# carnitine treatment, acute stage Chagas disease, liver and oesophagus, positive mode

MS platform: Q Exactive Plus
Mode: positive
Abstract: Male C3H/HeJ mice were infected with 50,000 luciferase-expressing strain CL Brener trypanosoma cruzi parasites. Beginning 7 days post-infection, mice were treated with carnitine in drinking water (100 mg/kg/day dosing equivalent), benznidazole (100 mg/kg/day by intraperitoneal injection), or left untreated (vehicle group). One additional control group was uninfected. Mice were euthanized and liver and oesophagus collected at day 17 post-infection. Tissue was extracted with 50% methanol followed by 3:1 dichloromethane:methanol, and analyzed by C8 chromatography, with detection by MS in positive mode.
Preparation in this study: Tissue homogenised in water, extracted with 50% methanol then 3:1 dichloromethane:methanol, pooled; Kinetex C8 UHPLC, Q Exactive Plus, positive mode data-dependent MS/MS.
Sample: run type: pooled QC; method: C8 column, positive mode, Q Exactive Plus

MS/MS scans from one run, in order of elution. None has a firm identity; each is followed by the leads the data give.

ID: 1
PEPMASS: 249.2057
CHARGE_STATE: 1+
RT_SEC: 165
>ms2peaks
57.0705 27.9 = C4H9+;
59.0498 100.0 = C3H7O+;
67.0547 8.1 = C5H7+;
69.0705 6.6 = C5H9+;
79.0547 18.2 = C6H7+;
81.0703 41.9 = C6H9+;
95.0859 11.3 = C7H11+;
113.9636 7.2;
124.0869 27.7;
125.0903 14.2;
149.0229 9.5;
170.0552 9.2;
171.0138 17.7;
201.9324 7.5
Result: Likely formula C13H28O4 ([M+H]+, ion C13H29O4+).

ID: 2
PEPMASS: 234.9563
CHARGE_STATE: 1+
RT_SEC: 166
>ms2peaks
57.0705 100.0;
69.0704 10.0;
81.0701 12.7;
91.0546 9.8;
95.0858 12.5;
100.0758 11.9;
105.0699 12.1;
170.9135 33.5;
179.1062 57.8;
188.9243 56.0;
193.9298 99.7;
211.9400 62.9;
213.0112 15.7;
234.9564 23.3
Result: Reads as iron adduct ion (FeC5H8N2O3Cl+).

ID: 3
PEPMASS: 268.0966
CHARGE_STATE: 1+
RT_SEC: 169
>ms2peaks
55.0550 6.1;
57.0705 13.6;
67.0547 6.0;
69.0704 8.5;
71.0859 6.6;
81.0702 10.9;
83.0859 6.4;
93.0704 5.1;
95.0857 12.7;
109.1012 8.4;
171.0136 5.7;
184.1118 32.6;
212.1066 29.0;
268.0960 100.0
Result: Ion formula probably C16H14NO3+.

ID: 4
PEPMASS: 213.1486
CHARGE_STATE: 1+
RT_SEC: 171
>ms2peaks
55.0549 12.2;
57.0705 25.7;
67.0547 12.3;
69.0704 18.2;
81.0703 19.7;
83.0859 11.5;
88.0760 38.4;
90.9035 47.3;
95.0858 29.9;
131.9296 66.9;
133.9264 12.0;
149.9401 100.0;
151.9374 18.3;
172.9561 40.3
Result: Ion formula C12H21O3+; adduct and structure open. Much of the strong signal is not assigned to this ion.

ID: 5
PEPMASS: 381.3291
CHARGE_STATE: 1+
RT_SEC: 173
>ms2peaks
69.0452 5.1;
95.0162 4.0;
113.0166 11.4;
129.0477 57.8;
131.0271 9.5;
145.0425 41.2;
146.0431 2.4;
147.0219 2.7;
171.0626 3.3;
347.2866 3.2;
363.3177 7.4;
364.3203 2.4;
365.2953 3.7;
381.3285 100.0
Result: Losses from the precursor: H2O to 363.3177. By mass alone: 69.0452 C3H5N2+.

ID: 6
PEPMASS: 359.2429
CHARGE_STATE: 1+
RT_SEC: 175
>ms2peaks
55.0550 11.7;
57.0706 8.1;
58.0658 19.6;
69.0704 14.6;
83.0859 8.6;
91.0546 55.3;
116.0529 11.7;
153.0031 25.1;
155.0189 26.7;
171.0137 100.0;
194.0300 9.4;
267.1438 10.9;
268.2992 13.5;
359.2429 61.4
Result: Ion formula probably C19H35O6+. Another ion of the same compound would help confirm this. Much of the strong signal is not assigned to this ion.

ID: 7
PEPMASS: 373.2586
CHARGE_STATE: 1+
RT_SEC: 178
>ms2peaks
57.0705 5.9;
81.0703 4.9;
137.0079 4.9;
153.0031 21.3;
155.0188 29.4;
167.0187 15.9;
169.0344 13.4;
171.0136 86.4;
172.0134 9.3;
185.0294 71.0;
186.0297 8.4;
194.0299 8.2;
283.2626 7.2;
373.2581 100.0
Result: By mass alone: 81.0703 C6H9+, 57.0705 C4H9+.

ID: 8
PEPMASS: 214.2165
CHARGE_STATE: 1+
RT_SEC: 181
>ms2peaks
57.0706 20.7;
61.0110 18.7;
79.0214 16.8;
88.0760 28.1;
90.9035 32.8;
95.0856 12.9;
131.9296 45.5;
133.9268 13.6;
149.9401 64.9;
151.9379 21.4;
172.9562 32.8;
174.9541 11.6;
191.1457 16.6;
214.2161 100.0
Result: Ion formula C13H28NO+; adduct and structure open. This scan alone may not settle the call. Much of the strong signal is not assigned to this ion.

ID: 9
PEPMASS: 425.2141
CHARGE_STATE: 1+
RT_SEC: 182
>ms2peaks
57.0706 20.8 = C4H9+;
67.0547 8.8 = C5H7+;
69.0705 8.1 = C5H9+;
71.0861 12.5 = C5H11+;
81.0702 7.6 = C6H9+;
89.0600 9.0 = C4H9O2+;
95.0857 10.2 = C7H11+;
98.9845 7.7;
230.9979 9.0;
324.3260 14.5;
365.1932 9.1 = C18H30NaO6+;
382.2472 19.3;
382.7469 16.1;
425.2135 100.0 = precursor
Result: Ion formula probably C20H34NaO8+.

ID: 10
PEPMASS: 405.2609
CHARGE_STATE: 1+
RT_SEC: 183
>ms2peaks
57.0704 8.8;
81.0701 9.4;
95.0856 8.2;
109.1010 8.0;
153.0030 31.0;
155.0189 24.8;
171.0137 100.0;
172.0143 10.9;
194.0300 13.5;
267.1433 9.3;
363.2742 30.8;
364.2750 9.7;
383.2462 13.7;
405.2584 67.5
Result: By mass alone: 109.1010 C8H13+, 95.0856 C7H11+, 81.0701 C6H9+, 57.0704 C4H9+.

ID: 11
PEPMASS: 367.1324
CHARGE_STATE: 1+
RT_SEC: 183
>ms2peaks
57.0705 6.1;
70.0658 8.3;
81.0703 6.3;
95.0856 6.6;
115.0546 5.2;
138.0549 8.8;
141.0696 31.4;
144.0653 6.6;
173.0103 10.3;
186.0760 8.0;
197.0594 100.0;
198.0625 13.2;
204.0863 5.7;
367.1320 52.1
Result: By mass alone: 144.0653 C6H10NO3+, 141.0696 C11H9+, 138.0549 C7H8NO2+, 115.0546 C9H7+, 95.0856 C7H11+, 81.0703 C6H9+, 70.0658 C4H8N+, 57.0705 C4H9+. Tentative formulas, best first: C17H23N2O5S+ (score 0.27, explains 87%).

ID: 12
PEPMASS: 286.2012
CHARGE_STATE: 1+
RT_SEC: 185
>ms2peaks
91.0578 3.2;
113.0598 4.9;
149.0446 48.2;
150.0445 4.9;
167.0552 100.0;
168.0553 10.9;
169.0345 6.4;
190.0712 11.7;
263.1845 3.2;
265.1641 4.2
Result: Likely siloxane background ion.

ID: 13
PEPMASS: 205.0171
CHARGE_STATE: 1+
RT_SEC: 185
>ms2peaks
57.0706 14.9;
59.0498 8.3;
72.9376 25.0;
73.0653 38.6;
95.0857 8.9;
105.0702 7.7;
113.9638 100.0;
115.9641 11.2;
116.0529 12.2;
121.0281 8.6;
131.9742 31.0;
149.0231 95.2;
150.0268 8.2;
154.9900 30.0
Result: Reads as iron adduct ion (FeC7H9N4+).

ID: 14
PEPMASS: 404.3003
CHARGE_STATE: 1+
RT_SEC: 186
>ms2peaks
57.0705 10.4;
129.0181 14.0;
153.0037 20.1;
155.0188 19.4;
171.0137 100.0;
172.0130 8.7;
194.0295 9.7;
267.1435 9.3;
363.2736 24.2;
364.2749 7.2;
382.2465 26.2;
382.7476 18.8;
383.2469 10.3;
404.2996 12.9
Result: Ion formula C21H42NO6+; adduct and structure open. This scan alone may not settle the call. Much of the strong signal is not assigned to this ion.

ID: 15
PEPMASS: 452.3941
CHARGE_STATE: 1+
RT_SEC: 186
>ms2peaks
57.0706 47.6 = C4H9+;
69.0704 13.4 = C5H9+;
71.0860 33.0 = C5H11+;
75.0445 17.2 = C3H7O2+;
81.0703 12.7 = C6H9+;
83.0859 10.7 = C6H11+;
85.1014 18.1 = C6H13+;
89.0600 100.0;
91.0547 11.1 = C7H7+;
95.0859 12.6 = C7H11+;
98.9844 19.3;
133.0859 44.4;
239.1480 77.8 = C10H23O6+;
435.3663 11.9 = C24H51O6+
Result: Tentatively CCCCCCCCCCCCCCOCCOCCOCCOCCOCCO or a related isomer (C24H50O6, [M+NH4]+). Class: Organooxygen compounds.
Possible structures for C24H50O6 [M+NH4]+ (probability): CCCCCCCCCCCCCCOCCOCCOCCOCCOCCO 0.52; something else 0.48

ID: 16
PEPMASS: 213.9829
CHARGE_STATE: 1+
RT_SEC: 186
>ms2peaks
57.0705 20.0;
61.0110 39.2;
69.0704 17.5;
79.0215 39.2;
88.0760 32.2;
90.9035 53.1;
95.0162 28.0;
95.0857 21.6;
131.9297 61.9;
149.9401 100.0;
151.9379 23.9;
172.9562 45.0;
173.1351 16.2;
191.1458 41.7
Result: Unassigned.

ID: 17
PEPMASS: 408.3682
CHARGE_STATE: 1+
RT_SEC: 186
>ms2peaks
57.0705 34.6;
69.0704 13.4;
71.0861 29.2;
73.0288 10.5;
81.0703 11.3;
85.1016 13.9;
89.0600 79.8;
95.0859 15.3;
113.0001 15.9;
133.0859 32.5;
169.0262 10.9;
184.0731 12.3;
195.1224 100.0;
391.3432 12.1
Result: Losses from the precursor: NH3 to 391.3432. By mass alone: 133.0859 C6H13O3+, 95.0859 C7H11+, 89.0600 C4H9O2+, 85.1016 C6H13+, 81.0703 C6H9+, 73.0288 C3H5O2+, 71.0861 C5H11+, 69.0704 C5H9+, 57.0705 C4H9+.

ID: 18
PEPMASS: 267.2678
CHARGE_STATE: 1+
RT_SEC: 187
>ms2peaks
55.0549 38.6 = C4H7+;
57.0705 34.7 = C4H9+;
67.0548 38.3 = C5H7+;
69.0704 46.0 = C5H9+;
71.0860 18.8 = C5H11+;
81.0703 68.0 = C6H9+;
83.0859 54.9 = C6H11+;
95.0858 100.0 = C7H11+;
97.1014 37.5 = C7H13+;
109.1013 60.8 = C8H13+;
111.1169 15.0 = C8H15+;
123.1167 22.8 = C9H15+;
249.2572 14.6 = C18H33+;
267.2676 17.8 = precursor
Result: Ion formula C18H35O+; adduct and structure open. Class: Fatty Acyls.

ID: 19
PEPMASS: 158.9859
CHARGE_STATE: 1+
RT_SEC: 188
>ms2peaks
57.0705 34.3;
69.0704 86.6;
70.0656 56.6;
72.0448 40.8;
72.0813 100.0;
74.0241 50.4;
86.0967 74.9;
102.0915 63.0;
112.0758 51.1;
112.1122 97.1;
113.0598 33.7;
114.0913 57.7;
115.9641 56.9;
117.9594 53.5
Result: Unassigned.

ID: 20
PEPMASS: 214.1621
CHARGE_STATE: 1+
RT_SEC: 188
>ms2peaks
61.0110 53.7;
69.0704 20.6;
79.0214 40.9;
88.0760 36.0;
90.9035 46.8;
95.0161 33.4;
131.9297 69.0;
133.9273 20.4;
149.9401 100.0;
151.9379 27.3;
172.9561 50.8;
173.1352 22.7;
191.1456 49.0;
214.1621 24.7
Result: Ion formula probably C12H24NS+. This spectrum alone may not be enough to confirm it. Much of the strong signal is not assigned to this ion.

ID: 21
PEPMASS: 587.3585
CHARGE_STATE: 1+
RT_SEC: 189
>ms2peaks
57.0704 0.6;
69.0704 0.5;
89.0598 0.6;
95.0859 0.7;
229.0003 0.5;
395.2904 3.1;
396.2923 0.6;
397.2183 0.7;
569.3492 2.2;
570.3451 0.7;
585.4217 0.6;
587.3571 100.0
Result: Losses from the precursor: H2O to 569.3492. By mass alone: 95.0859 C7H11+, 89.0598 C4H9O2+, 69.0704 C5H9+, 57.0704 C4H9+.

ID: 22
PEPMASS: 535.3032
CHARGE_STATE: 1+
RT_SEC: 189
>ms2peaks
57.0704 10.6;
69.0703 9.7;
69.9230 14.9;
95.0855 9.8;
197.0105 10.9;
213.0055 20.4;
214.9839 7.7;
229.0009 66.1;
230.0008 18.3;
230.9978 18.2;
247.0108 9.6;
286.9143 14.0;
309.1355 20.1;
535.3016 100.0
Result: Ion formula probably C31H44NaO6+. Another ion of the same compound would help confirm this. Much of the strong signal is not assigned to this ion.

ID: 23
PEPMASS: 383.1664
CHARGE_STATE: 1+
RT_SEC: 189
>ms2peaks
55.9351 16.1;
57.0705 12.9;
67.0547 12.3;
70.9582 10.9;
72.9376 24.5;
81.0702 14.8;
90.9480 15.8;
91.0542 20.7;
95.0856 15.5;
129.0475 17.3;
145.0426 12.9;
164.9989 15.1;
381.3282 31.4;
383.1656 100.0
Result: Ion formula probably C17H28NaO8+. This spectrum alone may not be enough to confirm it.

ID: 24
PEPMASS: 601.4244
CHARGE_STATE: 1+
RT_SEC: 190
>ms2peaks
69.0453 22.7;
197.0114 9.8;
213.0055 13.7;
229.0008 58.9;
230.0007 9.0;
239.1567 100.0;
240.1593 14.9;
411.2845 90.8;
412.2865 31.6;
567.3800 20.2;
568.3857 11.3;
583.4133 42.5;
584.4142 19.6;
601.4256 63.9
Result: Losses from the precursor: H2O to 583.4133. By mass alone: 69.0453 C3H5N2+. Tentative formulas, best first: C32H61N2O6S+ (score 0.09, explains 85%).

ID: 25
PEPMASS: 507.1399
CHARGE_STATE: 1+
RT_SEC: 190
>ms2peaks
113.0398 7.1 = C6H6FO+;
123.0240 100.0 = C7H4FO+ (*C(=O)c1ccc(F)cc1);
124.0275 5.7;
171.0301 5.2;
230.0458 4.3;
411.1011 7.1;
505.2318 7.1;
507.1397 39.4 = precursor
Result: [M+H]+ of C32H20F2O4, probably O=C(c1ccc(F)cc1)c1ccc(Oc2ccc(Oc3ccc(C(=O)c4ccc(F)cc4)cc3)cc2)cc1.
Possible structures for C32H20F2O4 [M+H]+ (probability): O=C(c1ccc(F)cc1)c1ccc(Oc2ccc(Oc3ccc(C(=O)c4ccc(F)cc4)cc3)cc2)cc1 0.81; something else 0.19

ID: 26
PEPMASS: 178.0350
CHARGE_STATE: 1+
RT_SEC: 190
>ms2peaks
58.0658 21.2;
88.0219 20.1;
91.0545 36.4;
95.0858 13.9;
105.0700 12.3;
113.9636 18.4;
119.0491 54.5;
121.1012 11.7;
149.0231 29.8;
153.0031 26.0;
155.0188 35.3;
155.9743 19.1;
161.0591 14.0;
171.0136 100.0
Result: No confident match or formula.

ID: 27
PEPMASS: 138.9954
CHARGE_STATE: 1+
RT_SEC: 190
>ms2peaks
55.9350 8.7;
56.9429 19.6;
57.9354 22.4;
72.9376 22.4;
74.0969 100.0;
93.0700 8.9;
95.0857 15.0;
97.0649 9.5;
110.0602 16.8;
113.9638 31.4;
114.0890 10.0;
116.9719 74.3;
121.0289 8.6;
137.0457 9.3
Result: Likely inorganic or metal-containing ion.

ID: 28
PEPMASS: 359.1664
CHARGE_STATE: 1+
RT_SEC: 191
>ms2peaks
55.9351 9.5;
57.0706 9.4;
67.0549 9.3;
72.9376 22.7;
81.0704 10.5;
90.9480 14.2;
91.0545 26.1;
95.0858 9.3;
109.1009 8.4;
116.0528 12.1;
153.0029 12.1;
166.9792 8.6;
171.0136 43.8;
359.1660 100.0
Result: By mass alone: 109.1009 C8H13+, 95.0858 C7H11+, 91.0545 C7H7+, 81.0704 C6H9+, 67.0549 C5H7+, 57.0706 C4H9+.

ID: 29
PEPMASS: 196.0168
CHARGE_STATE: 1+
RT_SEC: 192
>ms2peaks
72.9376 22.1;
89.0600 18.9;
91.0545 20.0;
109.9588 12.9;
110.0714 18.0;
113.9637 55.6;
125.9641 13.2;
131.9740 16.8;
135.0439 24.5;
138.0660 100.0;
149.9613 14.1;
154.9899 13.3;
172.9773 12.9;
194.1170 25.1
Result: By mass alone: 91.0545 C7H7+.
